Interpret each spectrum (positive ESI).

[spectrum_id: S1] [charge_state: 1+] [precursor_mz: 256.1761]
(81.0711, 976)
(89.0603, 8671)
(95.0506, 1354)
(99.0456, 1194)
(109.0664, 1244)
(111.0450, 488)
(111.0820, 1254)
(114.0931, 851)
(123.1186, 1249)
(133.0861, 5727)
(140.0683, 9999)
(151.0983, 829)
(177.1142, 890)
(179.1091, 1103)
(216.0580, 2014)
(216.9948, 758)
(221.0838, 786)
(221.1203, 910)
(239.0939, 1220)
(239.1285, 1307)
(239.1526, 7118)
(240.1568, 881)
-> Best ion formula, uncertain: C10H26NO6+. Another ion of the same compound would help confirm this. RT = 66 s

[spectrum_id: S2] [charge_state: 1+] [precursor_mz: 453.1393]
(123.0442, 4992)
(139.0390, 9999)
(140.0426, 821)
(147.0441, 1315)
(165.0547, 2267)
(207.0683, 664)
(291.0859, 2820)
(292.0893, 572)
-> Tentatively Catechin 7-O-glucopyranoside, OCC1OC(Oc2cc(O)c3c(c2)OC(c2ccc(O)c(O)c2)C(O)C3)C(O)C(O)C1O or a related isomer (C21H24O11, [M+H]+). RT = 60 s.
Structure candidates for C21H24O11 [M+H]+, most likely first: Catechin 7-O-glucopyranoside, OCC1OC(Oc2cc(O)c3c(c2)OC(c2ccc(O)c(O)c2)C(O)C3)C(O)C(O)C1O (50%) | Catechin-5-O-glucoside, OCC1OC(Oc2cc(O)cc3c2CC(O)C(c2ccc(O)c(O)c2)O3)C(O)C(O)C1O (17%) | Catechin 4'-O-glucopyranoside, OCC1OC(Oc2ccc(C3Oc4cc(O)cc(O)c4CC3O)cc2O)C(O)C(O)C1O (7%) | Catechin 3'-glucoside, OCC1OC(Oc2cc(C3Oc4cc(O)cc(O)c4CC3O)ccc2O)C(O)C(O)C1O (5%) | something else (21%)
Peak formulas, by exact mass: 123.0442 C7H7O2+ | 139.0390 C7H7O3+ | 147.0441 C9H7O2+ | 165.0547 C9H9O3+ | 291.0859 C15H15O6+

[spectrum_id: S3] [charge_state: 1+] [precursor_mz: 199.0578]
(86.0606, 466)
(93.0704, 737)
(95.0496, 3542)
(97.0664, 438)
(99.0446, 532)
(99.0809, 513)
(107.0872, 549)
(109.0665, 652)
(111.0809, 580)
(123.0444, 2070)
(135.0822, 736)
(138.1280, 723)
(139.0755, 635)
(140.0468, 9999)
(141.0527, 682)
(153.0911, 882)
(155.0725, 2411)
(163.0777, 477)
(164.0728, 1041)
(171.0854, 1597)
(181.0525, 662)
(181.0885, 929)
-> Best ion formula, uncertain: C7H12NaO5+. The call may need more than this one scan. RT = 61 s.
Peak formulas, by exact mass: 95.0496 C6H7O+ | 99.0446 C5H7O2+ | 123.0444 C7H7O2+ (loss of H5NaO3) | 140.0468 C7H8O3+•

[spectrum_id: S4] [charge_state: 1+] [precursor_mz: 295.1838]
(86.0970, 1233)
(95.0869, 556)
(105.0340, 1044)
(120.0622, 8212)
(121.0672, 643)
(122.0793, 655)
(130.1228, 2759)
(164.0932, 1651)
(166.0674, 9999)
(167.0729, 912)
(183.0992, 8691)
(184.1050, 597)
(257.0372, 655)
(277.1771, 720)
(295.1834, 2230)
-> By mass alone: 130.1228 C7H16NO+, 86.0970 C5H12N+. Formula: undetermined. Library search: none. RT = 63 s

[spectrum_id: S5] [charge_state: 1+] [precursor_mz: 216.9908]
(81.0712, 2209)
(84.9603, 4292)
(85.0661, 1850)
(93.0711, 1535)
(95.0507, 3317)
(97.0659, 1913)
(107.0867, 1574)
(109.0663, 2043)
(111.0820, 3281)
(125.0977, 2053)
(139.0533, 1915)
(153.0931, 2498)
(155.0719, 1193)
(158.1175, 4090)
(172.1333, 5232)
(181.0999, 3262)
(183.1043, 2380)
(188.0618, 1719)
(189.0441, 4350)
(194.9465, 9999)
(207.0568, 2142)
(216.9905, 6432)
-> Formula: undetermined. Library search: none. RT = 63 s

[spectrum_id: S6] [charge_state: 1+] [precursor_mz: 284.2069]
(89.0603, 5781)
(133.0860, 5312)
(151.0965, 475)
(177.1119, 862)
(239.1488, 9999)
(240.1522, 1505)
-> Tentatively 3,6,9,12,15-Pentaoxaheptadecan-1-ol, CCOCCOCCOCCOCCOCCO (C12H26O6, [M+NH4]+). RT = 65 s.
Structure candidates for C12H26O6 [M+NH4]+, most likely first: 3,6,9,12,15-Pentaoxaheptadecan-1-ol, CCOCCOCCOCCOCCOCCO (55%) | something else (45%)
Peak formulas, by exact mass: 89.0603 C4H9O2+ | 133.0860 C6H13O3+ | 151.0965 C6H15O4+ | 239.1488 C10H23O6+ (loss of C2H7N)

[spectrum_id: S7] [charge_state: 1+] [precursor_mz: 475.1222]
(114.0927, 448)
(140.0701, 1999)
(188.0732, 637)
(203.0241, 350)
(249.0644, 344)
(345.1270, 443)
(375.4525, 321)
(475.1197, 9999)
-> Ion formula C21H24NaO11+; adduct and structure open. Another ion of the same compound would help confirm this. RT = 60 s

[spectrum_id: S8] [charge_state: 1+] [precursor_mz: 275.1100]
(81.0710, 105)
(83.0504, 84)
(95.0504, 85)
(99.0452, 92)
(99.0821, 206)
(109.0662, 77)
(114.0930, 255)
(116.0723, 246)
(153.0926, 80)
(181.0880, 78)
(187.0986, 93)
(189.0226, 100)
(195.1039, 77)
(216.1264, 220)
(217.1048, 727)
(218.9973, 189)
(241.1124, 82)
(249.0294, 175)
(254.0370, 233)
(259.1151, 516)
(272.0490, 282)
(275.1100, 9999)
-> Best ion formula, uncertain: C10H20NaO7+. A better scan would help confirm this. RT = 66 s

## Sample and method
Listed for the study as a whole: Homo sapiens, environmental samples
Acquired on: Orbitrap (Q-Exactive)
Study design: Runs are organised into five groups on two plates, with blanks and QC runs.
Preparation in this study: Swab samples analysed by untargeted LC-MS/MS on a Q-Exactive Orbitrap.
Run details: material: swab
MassIVE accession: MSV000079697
